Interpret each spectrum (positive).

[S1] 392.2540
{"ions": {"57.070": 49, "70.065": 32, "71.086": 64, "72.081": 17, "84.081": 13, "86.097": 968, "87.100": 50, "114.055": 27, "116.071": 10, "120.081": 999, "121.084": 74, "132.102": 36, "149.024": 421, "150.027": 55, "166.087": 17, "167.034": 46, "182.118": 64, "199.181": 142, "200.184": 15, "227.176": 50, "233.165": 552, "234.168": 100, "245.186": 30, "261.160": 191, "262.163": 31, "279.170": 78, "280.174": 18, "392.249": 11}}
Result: Tentatively Leu-Phe-Ile, CCC(C)C(NC(=O)C(Cc1ccccc1)NC(=O)C(N)CC(C)C)C(=O)O or a related isomer (C21H33N3O4, [M+H]+). RT = 2.9 min.
Assigned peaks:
- 57.070 = C4H9+
- 71.086 = C5H11+
- 86.097 = C5H12N+
- 149.024 = C8H5O3+
- 167.034 = C8H7O4+
- 182.118 = C10H16NO2+
- 199.181 = C11H23N2O+
- 227.176 = C12H23N2O2+
- 233.165 = C14H21N2O+
- 261.160 = C15H21N2O2+
- 279.170 = C15H23N2O3+
Ranked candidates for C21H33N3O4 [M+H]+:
- Ile-Phe-Ile, CCC(C)C(N)C(=O)NC(Cc1ccccc1)C(=O)NC(C(=O)O)C(C)CC: 0.09
- Leu-Phe-Ile, CCC(C)C(NC(=O)C(Cc1ccccc1)NC(=O)C(N)CC(C)C)C(=O)O: 0.07
- Leu-Phe-Leu, CC(C)CC(N)C(=O)NC(Cc1ccccc1)C(=O)NC(CC(C)C)C(=O)O: 0.05
- Ile-Phe-Leu, CCC(C)C(N)C(=O)NC(Cc1ccccc1)C(=O)NC(CC(C)C)C(=O)O: 0.03
- other: 0.76

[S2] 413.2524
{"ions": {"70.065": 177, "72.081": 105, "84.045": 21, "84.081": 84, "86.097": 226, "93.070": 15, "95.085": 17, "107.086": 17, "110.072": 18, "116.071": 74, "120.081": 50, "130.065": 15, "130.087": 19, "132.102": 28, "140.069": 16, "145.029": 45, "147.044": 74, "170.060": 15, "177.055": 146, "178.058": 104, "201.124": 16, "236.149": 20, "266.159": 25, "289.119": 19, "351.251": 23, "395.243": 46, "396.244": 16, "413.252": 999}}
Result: Neutral losses: H2O to 395.243. Small ions: 130.065 C9H8N+, 116.071 C5H10NO2+, 107.086 C8H11+, 95.085 C7H11+, 93.070 C7H9+, 86.097 C5H12N+, 84.081 C5H10N+, 84.045 C4H6NO+, 72.081 C4H10N+, 70.065 C4H8N+. RT = 3.1 min

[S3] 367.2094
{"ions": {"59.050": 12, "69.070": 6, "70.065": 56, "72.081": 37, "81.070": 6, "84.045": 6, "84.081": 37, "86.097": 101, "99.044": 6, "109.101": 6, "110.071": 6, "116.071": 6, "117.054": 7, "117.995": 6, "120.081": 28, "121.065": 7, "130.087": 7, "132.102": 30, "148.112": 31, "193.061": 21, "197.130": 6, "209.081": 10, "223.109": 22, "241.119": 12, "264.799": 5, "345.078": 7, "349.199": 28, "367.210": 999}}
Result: Neutral losses: H2O to 349.199. Small ions: 148.112 C10H14N+, 130.087 C6H12NO2+, 117.054 C5H9O3+, 116.071 C5H10NO2+, 109.101 C8H13+, 86.097 C5H12N+, 84.081 C5H10N+, 84.045 C4H6NO+, 81.070 C6H9+, 72.081 C4H10N+, 70.065 C4H8N+, 69.070 C5H9+, 59.050 C3H7O+. RT = 3.1 min

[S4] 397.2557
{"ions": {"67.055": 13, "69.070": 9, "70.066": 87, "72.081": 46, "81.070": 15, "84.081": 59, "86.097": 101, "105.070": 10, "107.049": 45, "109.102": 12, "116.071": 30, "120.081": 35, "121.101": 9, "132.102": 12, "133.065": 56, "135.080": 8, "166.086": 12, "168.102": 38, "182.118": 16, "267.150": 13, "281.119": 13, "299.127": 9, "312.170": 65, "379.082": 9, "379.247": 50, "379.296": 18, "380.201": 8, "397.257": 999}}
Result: Neutral losses: H2O to 379.247. Small ions: 121.101 C9H13+, 116.071 C5H10NO2+, 109.102 C8H13+, 105.070 C8H9+, 86.097 C5H12N+, 84.081 C5H10N+, 81.070 C6H9+, 72.081 C4H10N+, 70.066 C4H8N+, 69.070 C5H9+, 67.055 C5H7+. RT = 3.1 min

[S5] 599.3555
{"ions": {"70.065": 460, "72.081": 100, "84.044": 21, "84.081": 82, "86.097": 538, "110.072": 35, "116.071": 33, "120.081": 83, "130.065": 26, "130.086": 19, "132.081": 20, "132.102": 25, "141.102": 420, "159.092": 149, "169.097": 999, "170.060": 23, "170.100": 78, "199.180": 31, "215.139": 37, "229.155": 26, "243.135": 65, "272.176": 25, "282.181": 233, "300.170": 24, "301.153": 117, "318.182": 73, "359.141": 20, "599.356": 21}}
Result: Tentatively CCC(C)C(NC(=O)C(C)NC(=O)C1CCCN1C(=O)C(N)Cc1c[nH]c2ccccc12)C(=O)NC(CC(C)C)C(=O)O or a related isomer (C31H46N6O6, [M+H]+). Likely class: Polypeptides. RT = 3.2 min.
Assigned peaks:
- 70.065 = C4H8N+
- 72.081 = C4H10N+
- 84.081 = C5H10N+
- 86.097 = C5H12N+
- 141.102 = C7H13N2O+
- 159.092 = C10H11N2+
- 169.097 = C8H13N2O2+
- 282.181 = C14H24N3O3+
- 318.182 = C17H24N3O3+
- 599.356 = precursor

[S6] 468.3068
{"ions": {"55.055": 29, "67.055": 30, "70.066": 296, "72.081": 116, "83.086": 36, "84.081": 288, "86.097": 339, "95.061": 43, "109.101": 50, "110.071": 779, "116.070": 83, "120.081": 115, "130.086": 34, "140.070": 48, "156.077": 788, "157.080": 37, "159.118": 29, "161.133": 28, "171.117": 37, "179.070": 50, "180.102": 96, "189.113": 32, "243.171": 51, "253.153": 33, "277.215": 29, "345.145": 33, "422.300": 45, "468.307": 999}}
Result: Ion formula probably C24H42N3O6+. This scan alone may not settle the call. RT = 3.2 min.
Assigned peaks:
- 70.066 = C4H8N+
- 72.081 = C4H10N+
- 83.086 = C6H11+
- 84.081 = C5H10N+
- 86.097 = C5H12N+
- 95.061 = C5H7N2+
- 109.101 = C8H13+
- 110.071 = C5H8N3+
- 116.070 = C5H10NO2+
- 130.086 = C6H12NO2+
- 140.070 = C7H10NO2+
- 156.077 = C6H10N3O2+
- 171.117 = C13H15+
- 179.070 = C10H11O3+
- 180.102 = C10H14NO2+
- 189.113 = C9H17O4+
- 243.171 = C12H23N2O3+
- 253.153 = C13H21N2O3+
- 422.300 = C23H40N3O4+ loss of CH2O2
- 468.307 = precursor

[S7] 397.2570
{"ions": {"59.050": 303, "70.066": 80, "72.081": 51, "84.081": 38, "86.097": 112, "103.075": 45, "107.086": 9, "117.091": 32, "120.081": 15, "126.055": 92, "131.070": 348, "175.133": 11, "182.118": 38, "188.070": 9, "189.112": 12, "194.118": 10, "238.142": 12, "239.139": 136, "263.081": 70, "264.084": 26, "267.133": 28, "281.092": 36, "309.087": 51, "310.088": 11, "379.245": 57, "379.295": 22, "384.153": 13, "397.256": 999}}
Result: Neutral losses: H2O to 379.245. Small ions: 86.097 C5H12N+, 84.081 C5H10N+, 72.081 C4H10N+, 70.066 C4H8N+, 59.050 C3H7O+. RT = 3.3 min

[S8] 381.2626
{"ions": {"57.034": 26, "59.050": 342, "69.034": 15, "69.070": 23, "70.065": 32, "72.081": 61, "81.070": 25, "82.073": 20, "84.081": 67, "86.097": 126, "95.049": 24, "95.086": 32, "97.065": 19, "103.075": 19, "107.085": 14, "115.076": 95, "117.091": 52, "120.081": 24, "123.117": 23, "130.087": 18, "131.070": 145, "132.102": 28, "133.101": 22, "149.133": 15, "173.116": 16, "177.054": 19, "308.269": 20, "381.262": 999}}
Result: Small ions: 133.101 C10H13+, 123.117 C9H15+, 97.065 C6H9O+, 95.086 C7H11+, 86.097 C5H12N+, 84.081 C5H10N+, 81.070 C6H9+, 72.081 C4H10N+, 70.065 C4H8N+, 69.070 C5H9+, 59.050 C3H7O+, 57.034 C3H5O+. RT = 3.3 min

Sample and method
Organism or sample type: Mus musculus
Instrument: QExactive
Material: feces
Time: 2 weeks
Strain: DBA/2J
Dataset: Mouse Paroxetine administration
MassIVE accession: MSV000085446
